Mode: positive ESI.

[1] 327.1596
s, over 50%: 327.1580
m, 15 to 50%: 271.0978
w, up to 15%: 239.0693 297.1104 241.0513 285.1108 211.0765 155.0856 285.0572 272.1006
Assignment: Ion formula probably C20H23O4+. Estimated probability 0.85. RT 9.1 min.
Peak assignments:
155.0856 C12H11+
211.0765 C14H11O2+
239.0693 C15H11O3+
241.0513 C14H9O4+
271.0978 C16H15O4+
285.1108 C17H17O4+
297.1104 C18H17O4+
327.1580 precursor

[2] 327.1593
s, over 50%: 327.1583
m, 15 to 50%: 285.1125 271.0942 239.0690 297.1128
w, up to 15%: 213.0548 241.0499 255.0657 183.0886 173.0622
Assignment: Tentatively Dentatin, C=CC(C)(C)c1c2c(c(OC)c3ccc(=O)oc13)C=CC(C)(C)O2 or a related isomer (C20H22O4, [M+H]+). Estimated probability 0.51. RT 9.1 min.
Structure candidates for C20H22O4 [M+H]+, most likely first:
Dentatin, C=CC(C)(C)c1c2c(c(OC)c3ccc(=O)oc13)C=CC(C)(C)O2 39%
C=CC(C)(C)c1c(OC)c2c(c3ccc(=O)oc13)OC(C)(C)C=C2 17%
not listed 44%
Peak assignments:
213.0548 C13H9O3+
239.0690 C15H11O3+
241.0499 C14H9O4+
255.0657 C15H11O4+
285.1125 C17H17O4+
297.1128 C18H17O4+
327.1583 precursor

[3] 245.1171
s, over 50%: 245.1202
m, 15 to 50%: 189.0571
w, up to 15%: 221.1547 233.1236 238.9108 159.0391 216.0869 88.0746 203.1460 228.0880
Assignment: By mass alone: 88.0746 C4H10NO+. RT 9.1 min.

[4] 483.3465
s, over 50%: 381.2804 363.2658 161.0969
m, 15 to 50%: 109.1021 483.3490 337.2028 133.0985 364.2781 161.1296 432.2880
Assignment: Ion formula probably C31H47O4+. Estimated probability 0.75. RT 8.8 min.
Peak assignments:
109.1021 C8H13+
161.0969 C11H13O+
363.2658 C26H35O+
381.2804 C26H37O2+
483.3490 precursor

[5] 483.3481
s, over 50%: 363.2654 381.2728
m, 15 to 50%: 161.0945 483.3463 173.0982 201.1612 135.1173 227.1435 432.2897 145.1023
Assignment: Ion formula probably C31H47O4+. RT 8.8 min.

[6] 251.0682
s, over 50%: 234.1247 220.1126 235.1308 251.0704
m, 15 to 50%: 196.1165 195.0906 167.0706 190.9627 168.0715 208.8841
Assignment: The ion is C14H12NaO3+. Another ion of the same compound would help confirm this. RT 9.0 min.

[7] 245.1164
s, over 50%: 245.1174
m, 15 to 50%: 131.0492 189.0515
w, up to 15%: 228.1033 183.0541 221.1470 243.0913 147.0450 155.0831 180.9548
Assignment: Tentatively Osthole, COc1ccc2ccc(=O)oc2c1CC=C(C)C or a related isomer (C15H16O3, [M+H]+). RT 8.9 min.

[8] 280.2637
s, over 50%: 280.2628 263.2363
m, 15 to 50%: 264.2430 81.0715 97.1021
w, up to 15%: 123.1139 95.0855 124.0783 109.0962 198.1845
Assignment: Tentatively the lipid FA 18:2 amide (C18H33NO, [M+H]+). Estimated probability 0.61. RT 8.7 min.
Peak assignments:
81.0715 C6H9+
95.0855 C7H11+
97.1021 C7H13+
198.1845 C12H24NO+
263.2363 C18H31O+
280.2628 precursor

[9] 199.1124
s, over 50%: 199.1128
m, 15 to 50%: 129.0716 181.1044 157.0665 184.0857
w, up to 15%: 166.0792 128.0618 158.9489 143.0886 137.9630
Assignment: Ion formula probably C14H15O+. RT 8.7 min.

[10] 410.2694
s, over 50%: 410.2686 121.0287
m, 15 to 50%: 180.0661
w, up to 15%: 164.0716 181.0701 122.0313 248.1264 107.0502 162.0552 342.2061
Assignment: Ion formula probably C26H36NO3+. Estimated probability 0.81. RT 8.8 min.
Peak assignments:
107.0502 C7H7O+
121.0287 C7H5O2+
164.0716 C9H10NO2+
180.0661 C9H10NO3+
248.1264 C14H18NO3+
410.2686 precursor

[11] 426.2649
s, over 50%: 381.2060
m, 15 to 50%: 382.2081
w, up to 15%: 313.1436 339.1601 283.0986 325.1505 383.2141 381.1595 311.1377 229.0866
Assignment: Ion formula probably C26H36NO4+. This scan alone may not settle the call. Estimated probability 0.72. RT 8.9 min.
Peak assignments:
283.0986 C17H15O4+
313.1436 C19H21O4+
339.1601 C21H23O4+
381.2060 C24H29O4+

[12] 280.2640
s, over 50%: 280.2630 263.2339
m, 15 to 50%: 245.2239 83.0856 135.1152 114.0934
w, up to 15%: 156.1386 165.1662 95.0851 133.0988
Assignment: Ion formula probably C18H34NO+. RT 8.7 min.

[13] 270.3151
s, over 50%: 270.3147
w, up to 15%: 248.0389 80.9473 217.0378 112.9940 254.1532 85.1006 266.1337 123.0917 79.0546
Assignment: The ion is C18H40N+. This scan alone may not settle the call. RT 8.6 min.

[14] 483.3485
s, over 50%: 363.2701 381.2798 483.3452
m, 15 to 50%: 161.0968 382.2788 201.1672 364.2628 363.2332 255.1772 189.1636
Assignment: Ion formula probably C31H47O4+. Estimated probability 0.83. RT 8.8 min.
Peak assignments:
161.0968 C11H13O+
189.1636 C14H21+
363.2701 C26H35O+
381.2798 C26H37O2+
483.3452 precursor

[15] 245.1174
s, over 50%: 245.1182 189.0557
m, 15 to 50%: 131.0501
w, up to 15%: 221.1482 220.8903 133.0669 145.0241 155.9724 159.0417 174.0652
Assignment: [M+H]+ of C15H16O3; best candidate, uncertain: Osthole, COc1ccc2ccc(=O)oc2c1CC=C(C)C. RT 8.6 min.

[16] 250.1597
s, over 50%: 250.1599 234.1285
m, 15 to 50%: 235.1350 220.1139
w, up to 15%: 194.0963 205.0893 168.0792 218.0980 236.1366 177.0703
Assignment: C18H20N+; most likely C18H19N as [M+H]+. No structure assigned. Estimated probability 0.76. RT 9.1 min.
Peak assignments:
177.0703 C14H9+
194.0963 C14H12N+
220.1139 C16H14N+
234.1285 C17H16N+
250.1599 precursor

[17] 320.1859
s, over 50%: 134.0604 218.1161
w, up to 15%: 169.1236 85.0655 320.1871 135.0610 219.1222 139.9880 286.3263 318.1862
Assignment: C18H26NO4+; most likely C18H25NO4 as [M+H]+. No structure assigned. This scan alone may not settle the call. Estimated probability 0.73. RT 8.6 min.
Peak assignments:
85.0655 C5H9O+
134.0604 C8H8NO+
169.1236 C10H17O2+
218.1161 C13H16NO2+
320.1871 precursor

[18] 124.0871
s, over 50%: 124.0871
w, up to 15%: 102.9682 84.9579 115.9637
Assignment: Likely inorganic or metal-containing ion. Estimated probability 0.80. RT 9.0 min.

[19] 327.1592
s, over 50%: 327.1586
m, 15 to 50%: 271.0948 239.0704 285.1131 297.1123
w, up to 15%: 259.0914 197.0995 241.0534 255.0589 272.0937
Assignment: C20H23O4+; most likely C20H22O4 as [M+H]+. No structure assigned. Estimated probability 0.88. RT 9.1 min.
Structure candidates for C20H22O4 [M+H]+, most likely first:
Dentatin, C=CC(C)(C)c1c2c(c(OC)c3ccc(=O)oc13)C=CC(C)(C)O2 46%
Pulverochromenol, CC(C)=CCc1c2c(cc3c(=O)cc(CO)oc13)C=CC(C)(C)O2 7%
C=CCc1cc(OC)c(O)c(-c2cc(CC=C)c(O)c(OC)c2)c1 7%
C=CC(C)(C)c1c(OC)c2c(c3ccc(=O)oc13)OC(C)(C)C=C2 6%
not listed 34%
Peak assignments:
239.0704 C15H11O3+
271.0948 C16H15O4+
285.1131 C17H17O4+
297.1123 C18H17O4+
327.1586 precursor

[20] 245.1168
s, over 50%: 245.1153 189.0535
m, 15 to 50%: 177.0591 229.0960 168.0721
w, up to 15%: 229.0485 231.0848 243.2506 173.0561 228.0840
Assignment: C15H17O3+; most likely C15H16O3 as [M+H]+. No structure assigned. RT 8.9 min.

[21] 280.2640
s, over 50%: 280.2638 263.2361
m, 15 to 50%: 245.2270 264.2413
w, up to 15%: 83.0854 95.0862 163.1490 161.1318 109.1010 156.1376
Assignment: Tentatively the lipid FA 18:2 amide (C18H33NO, [M+H]+). Estimated probability 0.57. RT 8.7 min.
Peak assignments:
83.0854 C6H11+
95.0862 C7H11+
109.1010 C8H13+
156.1376 C9H18NO+
163.1490 C12H19+
245.2270 C18H29+
263.2361 C18H31O+
280.2638 precursor

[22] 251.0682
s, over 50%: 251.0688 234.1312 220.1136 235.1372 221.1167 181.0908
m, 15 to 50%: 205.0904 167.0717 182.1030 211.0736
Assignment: The ion is C14H12NaO3+. Another ion of the same compound would help confirm this. Some main peaks are unassigned, so the spectrum may be mixed. RT 9.0 min.

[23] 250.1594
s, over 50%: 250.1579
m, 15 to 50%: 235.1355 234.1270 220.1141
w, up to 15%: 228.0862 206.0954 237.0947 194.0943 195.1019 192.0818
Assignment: C18H20N+; most likely C18H19N as [M+H]+. No structure assigned. Estimated probability 0.85. RT 8.9 min.
Peak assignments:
192.0818 C14H10N+
206.0954 C15H12N+
220.1141 C16H14N+
234.1270 C17H16N+
250.1579 precursor

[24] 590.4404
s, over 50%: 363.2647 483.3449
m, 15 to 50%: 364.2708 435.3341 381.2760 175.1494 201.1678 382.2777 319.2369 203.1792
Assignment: No confident match or formula. RT 8.8 min.

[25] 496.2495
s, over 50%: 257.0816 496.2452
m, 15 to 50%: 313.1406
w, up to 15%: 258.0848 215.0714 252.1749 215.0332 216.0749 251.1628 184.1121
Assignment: Ion formula probably C32H34NO4+. Estimated probability 0.53. RT 9.1 min.
Peak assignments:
184.1121 C13H14N+
215.0332 C12H7O4+
215.0714 C13H11O3+
251.1628 C15H23O3+
252.1749 C18H22N+
257.0816 C15H13O4+
496.2452 precursor

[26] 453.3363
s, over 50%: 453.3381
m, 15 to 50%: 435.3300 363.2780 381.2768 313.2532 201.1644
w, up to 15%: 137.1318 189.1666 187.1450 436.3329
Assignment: The ion is C30H45O3+. RT 8.7 min.

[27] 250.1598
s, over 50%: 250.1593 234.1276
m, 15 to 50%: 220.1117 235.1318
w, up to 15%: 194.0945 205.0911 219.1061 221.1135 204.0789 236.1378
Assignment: C18H20N+; most likely C18H19N as [M+H]+. No structure assigned. This scan alone may not settle the call. Estimated probability 0.77. RT 9.1 min.
Peak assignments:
220.1117 C16H14N+
234.1276 C17H16N+
250.1593 precursor

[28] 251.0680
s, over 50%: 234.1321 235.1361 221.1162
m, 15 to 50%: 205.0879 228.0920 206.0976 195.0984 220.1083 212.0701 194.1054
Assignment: Ion formula probably C14H12NaO3+. Another ion of the same compound would help confirm this. Some main peaks are unassigned, so the spectrum may be mixed. RT 9.0 min.

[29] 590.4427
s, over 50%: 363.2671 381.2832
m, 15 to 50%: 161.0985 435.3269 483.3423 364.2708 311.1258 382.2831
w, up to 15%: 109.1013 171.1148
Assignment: By mass alone: 109.1013 C8H13+. RT 8.7 min.

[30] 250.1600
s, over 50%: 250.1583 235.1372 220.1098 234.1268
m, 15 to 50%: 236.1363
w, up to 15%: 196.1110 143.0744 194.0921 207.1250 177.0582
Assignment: C18H20N+; most likely C18H19N as [M+H]+. No structure assigned. RT 9.0 min.

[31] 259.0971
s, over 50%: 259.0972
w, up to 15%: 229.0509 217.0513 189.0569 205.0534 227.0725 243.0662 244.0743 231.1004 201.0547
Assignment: C15H15O4+; most likely C15H14O4 as [M+H]+. No structure assigned. Estimated probability 0.87. RT 8.6 min.
Structure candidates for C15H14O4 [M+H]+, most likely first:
Xanthoxyletin, COc1c2c(cc3oc(=O)ccc13)OC(C)(C)C=C2 24%
5-Methoxyseselin, COc1cc2c(c3oc(=O)ccc13)C=CC(C)(C)O2 7%
not listed 69%
Peak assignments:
201.0547 C12H9O3+
217.0513 C12H9O4+
227.0725 C14H11O3+
229.0509 C13H9O4+
231.1004 C14H15O3+
243.0662 C14H11O4+
259.0972 precursor

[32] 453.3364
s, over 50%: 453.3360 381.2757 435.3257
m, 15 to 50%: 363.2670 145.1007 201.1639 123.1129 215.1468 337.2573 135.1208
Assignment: The ion is C30H45O3+. RT 8.8 min.

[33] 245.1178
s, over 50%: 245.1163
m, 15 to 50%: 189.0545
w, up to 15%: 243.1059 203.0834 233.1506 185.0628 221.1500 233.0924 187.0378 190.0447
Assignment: C15H17O3+; most likely C15H16O3 as [M+H]+. No structure assigned. RT 9.0 min.

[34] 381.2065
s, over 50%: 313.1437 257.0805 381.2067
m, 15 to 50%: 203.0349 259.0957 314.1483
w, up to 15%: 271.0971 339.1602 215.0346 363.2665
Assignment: C24H29O4+; most likely C24H28O4 as [M+H]+. No structure assigned. Estimated probability 0.76. RT 8.7 min.
Peak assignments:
203.0349 C11H7O4+
215.0346 C12H7O4+
257.0805 C15H13O4+
259.0957 C15H15O4+
271.0971 C16H15O4+
313.1437 C19H21O4+
339.1602 C21H23O4+
381.2067 precursor

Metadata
Sample origin: Citrus sinensis
MS platform: maXis 4G
Preparation in this study: Plant tissue extracted with ethanol; LC-MS on a Bruker maXis 4G QTOF, samples run in plates.
Genotype: rootstock: Swingle
Health: Unclassified
Strain: Valencia
Material: Roots
Hlb disease rating: 2
Title: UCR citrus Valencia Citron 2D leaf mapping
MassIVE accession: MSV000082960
